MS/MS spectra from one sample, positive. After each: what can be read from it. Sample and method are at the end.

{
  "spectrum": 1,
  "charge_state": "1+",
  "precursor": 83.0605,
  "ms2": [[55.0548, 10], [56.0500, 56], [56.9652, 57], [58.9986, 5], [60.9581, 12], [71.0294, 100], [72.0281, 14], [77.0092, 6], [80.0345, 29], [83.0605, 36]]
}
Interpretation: Composition C4H7N2+; not identified further. This scan alone may not settle the call. Some main peaks are unassigned, so the spectrum may be mixed. tR 0.2 min.

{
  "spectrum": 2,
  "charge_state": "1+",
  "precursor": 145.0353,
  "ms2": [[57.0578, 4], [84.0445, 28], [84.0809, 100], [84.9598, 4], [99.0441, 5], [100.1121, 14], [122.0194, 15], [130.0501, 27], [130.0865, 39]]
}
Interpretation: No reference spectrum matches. No formula scored well. Low-mass fragments fit 84.0445 C4H6NO+. tR 0.3 min.

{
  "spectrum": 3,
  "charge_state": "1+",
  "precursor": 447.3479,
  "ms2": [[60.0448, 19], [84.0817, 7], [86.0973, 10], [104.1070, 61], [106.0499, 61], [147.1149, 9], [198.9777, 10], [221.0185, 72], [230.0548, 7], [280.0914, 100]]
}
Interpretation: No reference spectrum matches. No formula scored well. Low-mass fragments fit 106.0499 C3H8NO3+, 104.1070 C5H14NO+, 86.0973 C5H12N+, 84.0817 C5H10N+, 60.0448 C2H6NO+. tR 0.3 min.

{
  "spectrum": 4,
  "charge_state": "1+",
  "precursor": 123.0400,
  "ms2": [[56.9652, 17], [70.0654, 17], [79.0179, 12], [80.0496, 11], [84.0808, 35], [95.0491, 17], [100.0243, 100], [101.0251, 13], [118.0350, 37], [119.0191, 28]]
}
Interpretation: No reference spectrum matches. No formula scored well. tR 0.3 min.

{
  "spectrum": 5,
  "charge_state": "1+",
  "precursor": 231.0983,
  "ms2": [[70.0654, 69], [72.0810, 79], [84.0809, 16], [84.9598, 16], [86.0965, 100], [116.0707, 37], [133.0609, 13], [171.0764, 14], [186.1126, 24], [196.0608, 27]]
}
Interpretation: [M+H]+ of C9H14N2O5; probably Aspartyl-proline, NC(CC(=O)O)C(=O)N1CCCC1C(=O)O or a near isomer. tR 0.4 min.
Chance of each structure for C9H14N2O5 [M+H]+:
  Aspartyl-proline, NC(CC(=O)O)C(=O)N1CCCC1C(=O)O: 0.71
  none of these: 0.29
Peaks:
  70.0654 C4H8N+
  72.0810 C4H10N+
  84.0809 C5H10N+
  86.0965 C5H12N+
  116.0707 C5H10NO2+
  133.0609 C4H9N2O3+
  171.0764 C7H11N2O3+
  196.0608 C9H10NO4+

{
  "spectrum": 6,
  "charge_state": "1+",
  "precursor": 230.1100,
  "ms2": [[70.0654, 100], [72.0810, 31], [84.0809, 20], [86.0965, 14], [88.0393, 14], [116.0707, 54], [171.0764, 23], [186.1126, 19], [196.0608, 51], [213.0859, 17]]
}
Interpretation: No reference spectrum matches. No formula scored well. Low-mass fragments fit 116.0707 C5H10NO2+, 88.0393 C3H6NO2+, 72.0810 C4H10N+, 70.0654 C4H8N+. tR 0.4 min.

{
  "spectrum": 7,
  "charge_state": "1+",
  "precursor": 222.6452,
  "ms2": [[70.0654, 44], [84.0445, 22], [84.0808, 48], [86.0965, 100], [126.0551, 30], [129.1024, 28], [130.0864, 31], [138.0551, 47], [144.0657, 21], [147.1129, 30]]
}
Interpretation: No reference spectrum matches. No formula scored well. tR 0.4 min.

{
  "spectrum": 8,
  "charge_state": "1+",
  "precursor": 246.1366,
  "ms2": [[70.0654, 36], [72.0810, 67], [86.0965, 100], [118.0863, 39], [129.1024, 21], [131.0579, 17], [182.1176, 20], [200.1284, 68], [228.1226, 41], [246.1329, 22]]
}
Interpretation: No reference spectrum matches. No formula scored well. Low-mass fragments fit 86.0965 C5H12N+, 72.0810 C4H10N+, 70.0654 C4H8N+. tR 0.5 min.

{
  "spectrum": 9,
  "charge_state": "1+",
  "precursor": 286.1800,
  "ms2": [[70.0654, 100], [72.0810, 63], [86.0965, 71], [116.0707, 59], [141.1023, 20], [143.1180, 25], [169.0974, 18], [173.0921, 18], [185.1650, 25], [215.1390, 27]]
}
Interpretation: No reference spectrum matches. Tentative formulas, best first: C18H24NO2+ (53% of fragment height). Low-mass fragments fit 116.0707 C5H10NO2+, 86.0965 C5H12N+, 72.0810 C4H10N+, 70.0654 C4H8N+. tR 0.6 min.

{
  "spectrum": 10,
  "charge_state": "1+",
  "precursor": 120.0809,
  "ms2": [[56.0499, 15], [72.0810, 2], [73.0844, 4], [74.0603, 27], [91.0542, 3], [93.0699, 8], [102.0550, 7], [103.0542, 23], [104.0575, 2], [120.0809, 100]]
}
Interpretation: Composition C8H10N+; not identified further. This scan alone may not settle the call. tR 0.7 min.
Peaks:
  56.0499 C3H6N+
  91.0542 C7H7+
  93.0699 C7H9+
  103.0542 C8H7+
  120.0809 precursor

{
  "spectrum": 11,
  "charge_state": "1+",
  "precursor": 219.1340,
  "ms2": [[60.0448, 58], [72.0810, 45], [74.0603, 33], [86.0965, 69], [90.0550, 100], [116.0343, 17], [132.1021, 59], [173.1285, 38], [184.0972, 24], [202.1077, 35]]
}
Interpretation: [M+H]+ of C9H18N2O4; a weak lead is Serylleucine, CC(C)CC(NC(=O)C(N)CO)C(=O)O or something close to it. tR 0.8 min.
Chance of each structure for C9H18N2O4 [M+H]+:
  Serylleucine, CC(C)CC(NC(=O)C(N)CO)C(=O)O: 0.19
  Ser-Ile, CCC(C)C(NC(=O)C(N)CO)C(=O)O: 0.19
  none of these: 0.62
Peaks:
  60.0448 C2H6NO+
  72.0810 C4H10N+
  74.0603 C3H8NO+
  86.0965 C5H12N+
  90.0550 C3H8NO2+
  116.0343 C4H6NO3+
  132.1021 C6H14NO2+
  173.1285 C8H17N2O2+
  184.0972 C9H14NO3+
  202.1077 C9H16NO4+

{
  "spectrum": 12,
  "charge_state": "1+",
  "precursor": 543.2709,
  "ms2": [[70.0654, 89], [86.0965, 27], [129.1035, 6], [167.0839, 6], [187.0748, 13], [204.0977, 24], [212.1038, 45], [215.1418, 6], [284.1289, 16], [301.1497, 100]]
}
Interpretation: C23H39N6O9+; most likely C23H38N6O9 as [M+H]+. No structure assigned. tR 0.9 min.
Peaks:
  70.0654 C4H8N+
  86.0965 C5H12N+
  129.1035 C6H13N2O+
  187.0748 C12H11O2+
  204.0977 C7H14N3O4+
  212.1038 C9H14N3O3+
  284.1289 C17H18NO3+

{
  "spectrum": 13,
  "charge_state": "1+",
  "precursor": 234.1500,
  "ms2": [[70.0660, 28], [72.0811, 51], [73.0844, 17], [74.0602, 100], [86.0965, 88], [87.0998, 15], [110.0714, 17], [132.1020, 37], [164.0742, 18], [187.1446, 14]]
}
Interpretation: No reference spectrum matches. Tentative formulas, best first: C14H20NO2+ (62% of fragment height). Top candidate: [M+H]+ of C14H19NO2. If C14H20NO2+: assigned ions: 132.1020 C6H14NO2+, 86.0965 C5H12N+, 74.0602 C3H8NO+, 72.0811 C4H10N+, 70.0660 C4H8N+. tR 0.9 min.

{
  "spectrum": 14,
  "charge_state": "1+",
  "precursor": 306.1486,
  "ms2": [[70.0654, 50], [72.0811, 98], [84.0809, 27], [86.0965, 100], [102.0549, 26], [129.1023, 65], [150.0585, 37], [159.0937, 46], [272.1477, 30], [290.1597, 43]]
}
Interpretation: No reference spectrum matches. No formula scored well. Low-mass fragments fit 102.0549 C4H8NO2+, 86.0965 C5H12N+, 84.0809 C5H10N+, 72.0811 C4H10N+, 70.0654 C4H8N+. tR 0.9 min.

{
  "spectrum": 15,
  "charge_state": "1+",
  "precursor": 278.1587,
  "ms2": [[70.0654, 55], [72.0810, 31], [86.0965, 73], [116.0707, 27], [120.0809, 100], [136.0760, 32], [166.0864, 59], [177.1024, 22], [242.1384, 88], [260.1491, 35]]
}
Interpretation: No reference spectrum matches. Tentative formulas, best first: C12H24NO6+ (75% of fragment height). Top candidate: [M+H]+ of C12H23NO6. If C12H24NO6+: fragments: 260.1491 C12H22NO5+, 242.1384 C12H20NO4+, 166.0864 C9H12NO2+, 136.0760 C8H10NO+, 120.0809 C8H10N+, 116.0707 C5H10NO2+, 86.0965 C5H12N+, 72.0810 C4H10N+, 70.0654 C4H8N+. Precursor loses H2O to 260.1491, 2 H2O to 242.1384. tR 1.1 min.

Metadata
Source: Mus musculus
MS platform: Q Exactive
Study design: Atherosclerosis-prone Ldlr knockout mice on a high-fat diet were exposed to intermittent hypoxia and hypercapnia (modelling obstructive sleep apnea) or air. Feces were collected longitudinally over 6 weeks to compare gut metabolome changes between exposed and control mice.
Preparation in this study: Fecal samples extracted and analysed by reversed-phase LC-MS/MS on a Q Exactive in positive mode; features detected and networked with GNPS, m/z 75-1000.
Run details: material: feces; method: RPLC positive mode Q Exactive; medium: high-fat diet; genotype: Ldlr knockout; health: obstructive sleep apnea model; time: age 13 weeks; treatment: intermittent hypoxia and hypercapnia
Dataset: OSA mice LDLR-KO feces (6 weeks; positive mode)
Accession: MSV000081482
